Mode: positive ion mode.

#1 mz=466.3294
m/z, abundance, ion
72.082, 18, C4H10N+
84.081, 2, C5H10N+
89.060, 3, 
294.316, 43, C20H40N+
312.326, 10, C20H42NO+
378.373, 37, 
448.319, 2, C23H47NO5P+ (H2O lost)
449.384, 7, 
449.447, 10, 
466.329, 100, precursor
Assignment: Likely the lipid LPE O-18:1 (C23H48NO6P, [M+H]+). Observed at 13.2 min.

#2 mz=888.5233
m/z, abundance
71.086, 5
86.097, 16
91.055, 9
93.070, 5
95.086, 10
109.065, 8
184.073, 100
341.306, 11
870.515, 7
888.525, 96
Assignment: Low-mass fragments fit 109.065 C7H9O+, 95.086 C7H11+, 91.055 C7H7+, 86.097 C5H12N+. Observed at 13.2 min.

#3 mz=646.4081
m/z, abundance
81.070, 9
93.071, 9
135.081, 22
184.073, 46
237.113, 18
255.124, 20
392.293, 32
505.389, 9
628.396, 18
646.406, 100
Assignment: Ranked ion formulas (unconfirmed): C33H61NO9P+ (94% of fragment height); C40H56NO6+ (94% of fragment height). If right, neutral C33H60NO9P, [M+H]+. If C33H61NO9P+: main product ions: 505.389 C31H53O5+, 392.293 C20H43NO4P+, 255.124 C13H19O5+, 237.113 C13H17O4+, 135.081 C9H11O+, 93.071 C7H9+, 81.070 C6H9+. Observed at 13.2 min.

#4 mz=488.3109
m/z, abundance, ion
93.071, 3, 
176.993, 20, C3H7NaO5P+
264.269, 100, C18H34N+
390.374, 6, 
445.270, 17, C21H43NaO6P+ (C2H5N lost)
488.307, 43, 
Assignment: Tentatively the lipid LPE O-18:1 (C23H48NO6P, [M+Na]+). Observed at 13.2 min.

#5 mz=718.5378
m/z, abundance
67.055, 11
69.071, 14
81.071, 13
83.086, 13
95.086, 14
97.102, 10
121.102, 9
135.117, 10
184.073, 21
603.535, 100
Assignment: Ion formula C39H77NO8P+; adduct and structure open. Observed at 13.2 min.

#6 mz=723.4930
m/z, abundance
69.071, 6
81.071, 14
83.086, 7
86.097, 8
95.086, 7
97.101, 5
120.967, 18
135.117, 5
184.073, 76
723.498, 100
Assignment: Low-mass fragments fit 135.117 C10H15+, 97.101 C7H13+, 95.086 C7H11+, 86.097 C5H12N+, 83.086 C6H11+, 81.071 C6H9+, 69.071 C5H9+. Observed at 13.2 min.

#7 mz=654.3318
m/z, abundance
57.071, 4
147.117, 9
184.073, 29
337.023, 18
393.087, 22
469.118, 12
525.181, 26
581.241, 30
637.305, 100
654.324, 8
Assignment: Tentative composition C33H54NO8P2+. Observed at 13.3 min.

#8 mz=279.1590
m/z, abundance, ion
57.071, 13, C4H9+
71.091, 21, 
149.023, 100, C8H5O3+
Assignment: [M+H]+ of C16H22O4; a weak lead is Dibutyl phthalate, CCCCOC(=O)c1ccccc1C(=O)OCCCC or something close to it. Likely class: Benzene and substituted derivatives. Observed at 13.3 min.
Candidates for C16H22O4 [M+H]+, with the chance of each: Dibutyl phthalate, CCCCOC(=O)c1ccccc1C(=O)OCCCC (0.53); Diisobutyl phthalate, CC(C)COC(=O)c1ccccc1C(=O)OCC(C)C (0.17); MEHP, CCCCC(CC)COC(=O)c1ccccc1C(=O)O (0.05); not listed (0.25)

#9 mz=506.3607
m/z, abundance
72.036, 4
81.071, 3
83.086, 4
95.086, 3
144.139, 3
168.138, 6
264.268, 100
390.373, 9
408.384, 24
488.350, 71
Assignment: Ion formula C26H53NO6P+; adduct and structure open. Observed at 13.3 min.

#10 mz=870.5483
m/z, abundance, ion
86.097, 17, C5H12N+
125.000, 7, C2H6O4P+
184.073, 100, 
870.544, 22, precursor
Assignment: Tentative composition C46H81NO12P+. Likely class: Glycerophospholipids. Observed at 13.3 min.
Candidates, with the chance of each: CCCCCC(O)C=CC1C(=O)CC(O)C1CCCCCCC(=O)OC(COC(=O)CCCCCCCCc1oc(CCC)c(C)c1C)COP(=O)(O)OCC[N+](C)(C)C as [M+H]+ (0.15); CCCCCC(O)C=CC1C(=O)CC(O)C1CCCCCCC(=O)OCC(COP(=O)(O)OCC[N+](C)(C)C)OC(=O)CCCCCCCCc1oc(CCC)c(C)c1C as [M+H]+ (0.08); CCC=CCC(C=CC1C2CC(OO2)C1CC=CCCCC(=O)OC(COC(=O)CCCCCCCC=CCCCCCCCC)COP(=O)([O-])OCC[N+](C)(C)C)OO as [M+H]+ (0.03); not listed (0.74)

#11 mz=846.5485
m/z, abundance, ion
60.082, 3, 
86.097, 13, C5H12N+
104.107, 2, 
125.000, 7, C2H6O4P+
184.073, 100, 
846.546, 16, precursor
Assignment: Tentatively the lipid PC 36:4;O4 (C44H80NO12P, [M+H]+). Observed at 13.4 min.

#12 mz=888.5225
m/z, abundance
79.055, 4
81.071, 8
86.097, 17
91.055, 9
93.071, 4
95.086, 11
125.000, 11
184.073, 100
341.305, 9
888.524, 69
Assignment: Low-mass fragments fit 95.086 C7H11+, 91.055 C7H7+, 86.097 C5H12N+, 81.071 C6H9+. Observed at 13.4 min.

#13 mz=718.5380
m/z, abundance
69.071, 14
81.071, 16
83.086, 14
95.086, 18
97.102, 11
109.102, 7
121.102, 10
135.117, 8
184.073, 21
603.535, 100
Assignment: Ion formula C39H77NO8P+; adduct and structure open. Observed at 13.4 min.

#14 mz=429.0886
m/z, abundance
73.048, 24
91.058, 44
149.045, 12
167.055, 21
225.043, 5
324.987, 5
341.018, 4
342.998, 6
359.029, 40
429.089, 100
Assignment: Reads as siloxane background ion. Observed at 13.4 min.

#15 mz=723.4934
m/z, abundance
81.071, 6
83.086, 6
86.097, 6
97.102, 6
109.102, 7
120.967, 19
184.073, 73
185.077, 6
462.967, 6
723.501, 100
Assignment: Low-mass fragments fit 109.102 C8H13+, 97.102 C7H13+, 86.097 C5H12N+, 83.086 C6H11+, 81.071 C6H9+. Observed at 13.5 min.

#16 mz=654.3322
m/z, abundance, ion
57.071, 6, C4H9+
86.097, 5, 
184.074, 39, 
292.155, 7, C16H22NO4+
337.024, 15, C11H15O8P2+
393.085, 28, 
469.118, 14, C21H27O8P2+
525.180, 38, C25H35O8P2+
581.242, 37, 
637.306, 100, C33H51O8P2+ (NH3 lost)
Assignment: Tentative composition C33H54NO8P2+. Observed at 13.5 min.

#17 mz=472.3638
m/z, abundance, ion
71.086, 2, 
153.055, 100, C8H9O3+
171.065, 16, 
283.190, 42, 
395.316, 7, C24H43O4+ (C2H7NO2 lost)
455.336, 24, 
Assignment: Ion C26H50NO6+, likely [M+NH4]+ of C26H46O6; structure open. Observed at 13.5 min.

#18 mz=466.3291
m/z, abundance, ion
72.082, 8, C4H10N+
84.082, 4, C5H10N+
103.076, 7, C5H11O2+
294.316, 39, C20H40N+
312.326, 11, 
378.374, 13, 
392.390, 7, 
431.087, 3, 
449.446, 14, 
466.330, 100, precursor
Assignment: Likely the lipid LPE O-18:1 (C23H48NO6P, [M+H]+). Observed at 13.5 min.

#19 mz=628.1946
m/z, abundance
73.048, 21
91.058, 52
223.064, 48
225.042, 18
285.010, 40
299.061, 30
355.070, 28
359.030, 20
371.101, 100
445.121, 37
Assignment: Reads as siloxane background ion. Observed at 13.6 min.

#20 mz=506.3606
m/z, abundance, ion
57.071, 5, C4H9+
93.071, 3, 
168.139, 4, 
264.269, 100, C18H34N+
390.373, 8, 
408.384, 25, C26H50NO2+ (H3PO4 lost)
488.350, 76, C26H51NO5P+ (H2O lost)
506.358, 7, precursor
Assignment: Likely the lipid CerP 26:1;O2 (C26H52NO6P, [M+H]+). Observed at 13.6 min.

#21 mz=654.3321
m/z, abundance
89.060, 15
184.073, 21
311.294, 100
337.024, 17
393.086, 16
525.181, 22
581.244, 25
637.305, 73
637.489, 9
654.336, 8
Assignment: Tentative composition C33H54NO8P2+. This scan alone may not settle the call. Observed at 13.7 min.

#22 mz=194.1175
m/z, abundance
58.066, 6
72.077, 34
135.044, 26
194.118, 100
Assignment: Ion C11H16NO2+, likely [M+H]+ of C11H15NO2; structure open. Observed at 13.7 min.

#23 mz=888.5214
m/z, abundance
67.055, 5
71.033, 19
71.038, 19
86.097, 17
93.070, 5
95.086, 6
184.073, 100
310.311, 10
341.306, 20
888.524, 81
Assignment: Low-mass fragments fit 95.086 C7H11+, 93.070 C7H9+, 86.097 C5H12N+, 67.055 C5H7+. Observed at 13.7 min.

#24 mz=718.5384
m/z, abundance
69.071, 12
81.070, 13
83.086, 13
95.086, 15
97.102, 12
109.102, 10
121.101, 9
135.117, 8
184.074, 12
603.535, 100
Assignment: Ion formula C39H77NO8P+; adduct and structure open. Observed at 13.8 min.

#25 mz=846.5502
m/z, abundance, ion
81.071, 2, 
86.097, 17, C5H12N+
125.000, 10, C2H6O4P+
184.073, 100, 
185.077, 8, 
250.284, 2, 
341.306, 2, 
723.759, 2, 
Assignment: Tentatively the lipid PC 36:4;O4 (C44H80NO12P, [M+H]+). Observed at 13.8 min.

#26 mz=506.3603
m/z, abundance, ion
69.071, 4, 
71.010, 11, 
71.014, 4, 
81.070, 4, C6H9+
93.071, 4, C7H9+
264.269, 100, C18H34N+
390.374, 9, 
408.384, 25, C26H50NO2+ (H3PO4 lost)
488.350, 78, C26H51NO5P+ (H2O lost)
506.363, 7, precursor
Assignment: Likely the lipid CerP 26:1;O2 (C26H52NO6P, [M+H]+). Observed at 13.8 min.

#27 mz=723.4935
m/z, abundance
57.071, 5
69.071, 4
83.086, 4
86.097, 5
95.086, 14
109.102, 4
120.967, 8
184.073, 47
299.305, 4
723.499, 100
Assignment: Low-mass fragments fit 109.102 C8H13+, 95.086 C7H11+, 86.097 C5H12N+, 83.086 C6H11+, 69.071 C5H9+, 57.071 C4H9+. Ranked ion formulas (unconfirmed): C43H67N2O7+ (71% of fragment height). Observed at 13.9 min.

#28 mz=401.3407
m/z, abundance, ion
57.071, 6, C4H9+
81.071, 4, C6H9+
95.086, 5, C7H11+
97.065, 17, C6H9O+
109.102, 4, C8H13+
149.096, 4, C10H13O+
177.128, 12, C12H17O+
365.320, 3, 
383.331, 16, C27H43O+ (H2O lost)
401.342, 100, precursor
Assignment: [M+H]+ of C27H44O2; best candidate, uncertain: 7-alpha-hydroxy-4-cholesten-3-one, CC(C)CCCC(C)C1CCC2C3C(O)CC4=CC(=O)CCC4(C)C3CCC12C. Likely class: Steroids and steroid derivatives. Observed at 13.9 min.
Candidates for C27H44O2 [M+H]+, with the chance of each: 7-alpha-hydroxy-4-cholesten-3-one, CC(C)CCCC(C)C1CCC2C3C(O)CC4=CC(=O)CCC4(C)C3CCC12C (0.52); CC(C)CCCC(C)C1CC(O)C2C3CC=C4CC(=O)CCC4(C)C3CCC12C (0.08); CC(C)CCCC(C)C1CCC2C3CC(O)C4=CC(=O)CCC4(C)C3CCC12C (0.06); CC(C)CCCC(C)C1CCC2C3CCC4=CC(=O)CCC4(C)C3C(O)CC12C (0.05); CC(C)CCCC(C)C1CCC2C3CCC4=CC(=O)CC(O)C4(C)C3CCC12C (0.04); not listed (0.25)

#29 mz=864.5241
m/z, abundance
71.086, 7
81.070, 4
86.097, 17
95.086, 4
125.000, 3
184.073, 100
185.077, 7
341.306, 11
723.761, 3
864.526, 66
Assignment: Low-mass fragments fit 86.097 C5H12N+, 71.086 C5H11+. Observed at 13.9 min.

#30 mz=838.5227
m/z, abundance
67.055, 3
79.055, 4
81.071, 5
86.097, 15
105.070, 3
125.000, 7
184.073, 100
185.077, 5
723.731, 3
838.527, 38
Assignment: Low-mass fragments fit 86.097 C5H12N+, 81.071 C6H9+. Observed at 13.9 min.

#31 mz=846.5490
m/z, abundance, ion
60.082, 2, 
86.097, 15, C5H12N+
125.000, 6, C2H6O4P+
184.073, 100, 
846.548, 28, precursor
Assignment: Tentatively the lipid PC 36:4;O4 (C44H80NO12P, [M+H]+). Observed at 14.0 min.

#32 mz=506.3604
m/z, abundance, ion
69.071, 10, C5H9+
83.086, 11, C6H11+
95.086, 6, C7H11+
97.102, 5, C7H13+
264.269, 15, C18H34N+
265.271, 21, 
266.276, 12, 
367.321, 100, C23H43O3+
410.390, 12, 
490.359, 45, 
Assignment: Tentative composition C26H53NO6P+. Observed at 14.0 min.

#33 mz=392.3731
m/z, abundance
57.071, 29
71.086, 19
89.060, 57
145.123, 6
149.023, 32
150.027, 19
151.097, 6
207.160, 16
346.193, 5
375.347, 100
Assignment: Ion formula C22H50NO4+; adduct and structure open. Observed at 14.0 min.

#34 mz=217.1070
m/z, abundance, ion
83.050, 5, C5H7O+
89.060, 6, C4H9O2+
101.060, 20, C5H9O2+
111.045, 46, C6H7O2+
127.075, 4, C7H11O2+ (C3H6O3 lost)
129.055, 18, C6H9O3+ (C4H8O2 lost)
155.070, 74, C8H11O3+ (C2H6O2 lost)
173.081, 86, C8H13O4+ (C2H4O lost)
199.097, 5, C10H15O4+ (H2O lost)
217.107, 100, precursor
Assignment: [M+H]+ of C10H16O5; best candidate, uncertain: Lactone G (AA-DEG), O=C1CCCCC(=O)OCCOCCO1. Observed at 14.0 min.
Candidates for C10H16O5 [M+H]+, with the chance of each: Lactone G (AA-DEG), O=C1CCCCC(=O)OCCOCCO1 (0.62); not listed (0.38)

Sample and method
Organism: Mus musculus
Acquired on: Q Exactive
Preparation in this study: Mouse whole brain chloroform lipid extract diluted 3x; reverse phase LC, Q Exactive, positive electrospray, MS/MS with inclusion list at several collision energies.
Study design: LC-MS/MS data from mouse whole brain lipid extracts and lipid standard mixes were acquired to support FDR-controlled metabolite annotation for imaging mass spectrometry. The runs differ mainly in collision energy and sample type (brain extract vs standard mix).
Genotype: wild type
Method: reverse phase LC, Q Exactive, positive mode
Material: whole brain
Extract: chloroform lipid extract, 3x diluted
Project: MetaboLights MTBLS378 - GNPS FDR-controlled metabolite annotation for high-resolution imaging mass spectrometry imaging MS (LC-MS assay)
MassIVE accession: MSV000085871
